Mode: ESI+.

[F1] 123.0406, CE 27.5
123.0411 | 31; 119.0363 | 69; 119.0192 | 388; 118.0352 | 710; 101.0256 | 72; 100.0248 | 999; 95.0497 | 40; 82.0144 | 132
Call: Likely magnesium adduct ion: MgC4H7N2O+. (p = 0.82).

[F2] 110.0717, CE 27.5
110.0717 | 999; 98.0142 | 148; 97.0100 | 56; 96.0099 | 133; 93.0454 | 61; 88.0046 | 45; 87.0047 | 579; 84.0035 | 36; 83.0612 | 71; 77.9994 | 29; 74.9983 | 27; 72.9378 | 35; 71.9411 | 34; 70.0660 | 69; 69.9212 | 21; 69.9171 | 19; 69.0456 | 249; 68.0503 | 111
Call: Ion formula probably C5H8N3+.

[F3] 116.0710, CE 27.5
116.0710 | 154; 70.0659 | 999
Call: Proline, O=C(O)C1CCCN1; C5H9NO2, [M+H]+. No standard was run. (p = 0.92).
Fragment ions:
70.0659 C4H8N+ pyrrolinium (proline/pyrrolidine immonium)
116.0710 precursor
Chance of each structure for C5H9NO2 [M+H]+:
Proline, O=C(O)C1CCCN1: 0.92
not listed: 0.08

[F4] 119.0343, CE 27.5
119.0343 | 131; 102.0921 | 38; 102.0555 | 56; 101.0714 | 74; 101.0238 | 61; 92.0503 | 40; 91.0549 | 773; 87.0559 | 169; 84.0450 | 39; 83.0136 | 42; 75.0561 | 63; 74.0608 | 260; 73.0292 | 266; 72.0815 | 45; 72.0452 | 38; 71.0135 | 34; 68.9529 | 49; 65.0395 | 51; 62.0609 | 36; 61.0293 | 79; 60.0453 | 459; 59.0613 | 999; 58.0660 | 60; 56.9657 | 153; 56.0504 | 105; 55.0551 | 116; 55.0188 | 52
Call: Ion formula probably C4H7O4+. The call may need more than this one scan. Some main peaks are unassigned, so the spectrum may be mixed.

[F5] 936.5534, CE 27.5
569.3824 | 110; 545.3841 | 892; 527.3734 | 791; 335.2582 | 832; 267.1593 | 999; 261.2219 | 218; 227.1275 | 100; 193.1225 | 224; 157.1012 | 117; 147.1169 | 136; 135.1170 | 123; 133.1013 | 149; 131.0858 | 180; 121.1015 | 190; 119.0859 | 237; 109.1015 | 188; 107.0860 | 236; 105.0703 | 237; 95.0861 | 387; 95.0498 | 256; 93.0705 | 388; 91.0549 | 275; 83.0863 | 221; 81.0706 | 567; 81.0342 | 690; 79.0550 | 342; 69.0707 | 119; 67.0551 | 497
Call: Low-mass fragments fit 157.1012 C12H13+, 147.1169 C11H15+, 135.1170 C10H15+, 133.1013 C10H13+, 131.0858 C10H11+, 121.1015 C9H13+, 119.0859 C9H11+, 109.1015 C8H13+, 107.0860 C8H11+, 105.0703 C8H9+, 95.0861 C7H11+, 95.0498 C6H7O+, 93.0705 C7H9+, 91.0549 C7H7+, 83.0863 C6H11+, 81.0706 C6H9+, 81.0342 C5H5O+, 79.0550 C6H7+.

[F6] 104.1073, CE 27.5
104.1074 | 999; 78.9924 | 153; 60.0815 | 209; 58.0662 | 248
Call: Ion formula probably C5H14NO+. (p = 0.52).
Fragment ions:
58.0662 C3H8N+
60.0815 C3H10N+
104.1074 precursor

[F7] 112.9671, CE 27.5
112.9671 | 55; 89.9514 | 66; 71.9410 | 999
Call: Likely inorganic or metal-containing ion. (p = 0.80).

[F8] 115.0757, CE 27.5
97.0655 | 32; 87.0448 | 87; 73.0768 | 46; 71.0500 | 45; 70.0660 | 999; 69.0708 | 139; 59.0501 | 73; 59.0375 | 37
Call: Losses from the precursor: CH2O2 to 69.0708. Low-mass fragments fit 87.0448 C4H7O2+.

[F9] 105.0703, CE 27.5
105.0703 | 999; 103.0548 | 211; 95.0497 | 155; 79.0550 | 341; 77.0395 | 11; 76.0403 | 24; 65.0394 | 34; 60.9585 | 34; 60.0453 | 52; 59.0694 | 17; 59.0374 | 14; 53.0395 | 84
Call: Ion formula probably C8H9+. The call may need more than this one scan. (p = 0.53).
Fragment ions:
53.0395 C4H5+
65.0394 C5H5+
79.0550 C6H7+
105.0703 precursor
Chance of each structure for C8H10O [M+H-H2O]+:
2-Phenylethanol, OCCc1ccccc1: 0.16
1-Phenylethanol, CC(O)c1ccccc1: 0.03
not listed: 0.81

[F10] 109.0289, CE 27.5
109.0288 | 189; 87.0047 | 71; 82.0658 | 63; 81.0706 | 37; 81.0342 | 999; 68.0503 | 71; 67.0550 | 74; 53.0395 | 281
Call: Formula candidates: C6H5O2+, score 0.37. Losses from the precursor: CO to 81.0342. Low-mass fragments fit 81.0342 C5H5O+.

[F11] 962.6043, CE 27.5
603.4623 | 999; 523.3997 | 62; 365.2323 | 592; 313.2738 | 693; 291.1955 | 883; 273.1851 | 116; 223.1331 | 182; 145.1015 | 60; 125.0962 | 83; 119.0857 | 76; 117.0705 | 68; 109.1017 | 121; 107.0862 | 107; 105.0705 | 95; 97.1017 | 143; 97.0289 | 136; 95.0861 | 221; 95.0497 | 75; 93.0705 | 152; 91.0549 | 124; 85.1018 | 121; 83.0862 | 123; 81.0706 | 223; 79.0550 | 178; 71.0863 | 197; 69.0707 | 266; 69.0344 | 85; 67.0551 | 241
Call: Ion formula probably C49H88NO17+. (p = 0.56).
Fragment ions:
67.0551 C5H7+
69.0344 C4H5O+
69.0707 C5H9+
71.0863 C5H11+
79.0550 C6H7+
81.0706 C6H9+
83.0862 C6H11+
85.1018 C6H13+
91.0549 C7H7+
93.0705 C7H9+
95.0497 C6H7O+
95.0861 C7H11+
97.0289 C5H5O2+
97.1017 C7H13+
105.0705 C8H9+
107.0862 C8H11+
109.1017 C8H13+
117.0705 C9H9+
119.0857 C9H11+
125.0962 C8H13O+
145.1015 C11H13+
223.1331 C13H19O3+
273.1851 C18H25O2+
291.1955 C18H27O3+
313.2738 C19H37O3+
365.2323 C21H33O5+
603.4623 C37H63O6+

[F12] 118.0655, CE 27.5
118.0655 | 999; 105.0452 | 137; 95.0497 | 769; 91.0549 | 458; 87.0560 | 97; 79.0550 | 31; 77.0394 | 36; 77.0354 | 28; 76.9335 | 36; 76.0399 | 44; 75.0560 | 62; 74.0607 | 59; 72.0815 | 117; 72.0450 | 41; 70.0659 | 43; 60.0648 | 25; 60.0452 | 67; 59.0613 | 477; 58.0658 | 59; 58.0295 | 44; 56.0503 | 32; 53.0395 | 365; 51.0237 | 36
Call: Ion formula probably C8H8N+. The call may need more than this one scan.

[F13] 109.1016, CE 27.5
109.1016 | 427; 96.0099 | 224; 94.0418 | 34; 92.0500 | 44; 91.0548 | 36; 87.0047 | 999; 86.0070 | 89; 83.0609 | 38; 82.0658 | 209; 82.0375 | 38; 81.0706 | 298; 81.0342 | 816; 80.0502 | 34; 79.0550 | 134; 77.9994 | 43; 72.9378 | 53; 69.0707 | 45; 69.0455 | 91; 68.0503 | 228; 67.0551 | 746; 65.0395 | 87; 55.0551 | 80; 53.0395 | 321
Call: The ion is C8H13+.

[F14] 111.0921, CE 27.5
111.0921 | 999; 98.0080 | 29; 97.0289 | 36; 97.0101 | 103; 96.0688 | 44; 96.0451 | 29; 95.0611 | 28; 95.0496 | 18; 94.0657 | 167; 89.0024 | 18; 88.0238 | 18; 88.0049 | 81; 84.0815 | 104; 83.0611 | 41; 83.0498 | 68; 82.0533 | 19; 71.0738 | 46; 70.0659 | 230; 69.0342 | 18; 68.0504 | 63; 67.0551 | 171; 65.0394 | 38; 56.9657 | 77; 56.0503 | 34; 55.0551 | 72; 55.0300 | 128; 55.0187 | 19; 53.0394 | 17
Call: Ion formula probably C6H11N2+. (p = 0.80).
Fragment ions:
53.0394 C4H5+
55.0300 C2H3N2+
55.0551 C4H7+
56.0503 C3H6N+
65.0394 C5H5+
67.0551 C5H7+
68.0504 C4H6N+
70.0659 C4H8N+
83.0611 C4H7N2+
84.0815 C5H10N+
94.0657 C6H8N+
95.0611 C5H7N2+
111.0921 precursor

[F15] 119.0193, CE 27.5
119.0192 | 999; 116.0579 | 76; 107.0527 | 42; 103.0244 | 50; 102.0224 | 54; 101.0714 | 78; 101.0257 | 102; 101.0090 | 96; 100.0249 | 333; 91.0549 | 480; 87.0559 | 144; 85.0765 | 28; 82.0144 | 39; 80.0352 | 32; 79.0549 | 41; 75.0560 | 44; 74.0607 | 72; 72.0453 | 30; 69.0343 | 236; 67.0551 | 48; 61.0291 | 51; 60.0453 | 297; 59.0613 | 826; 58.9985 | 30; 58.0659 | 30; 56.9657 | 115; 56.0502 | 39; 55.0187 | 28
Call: Losses from the precursor: H2O to 101.0090.

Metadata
Source given for the study: Macadamia ternifolia
Mass spectrometer: Q Exactive
Title: Reference metabolome of Macadamia ternifolia, several tissues, redundant spectra removed
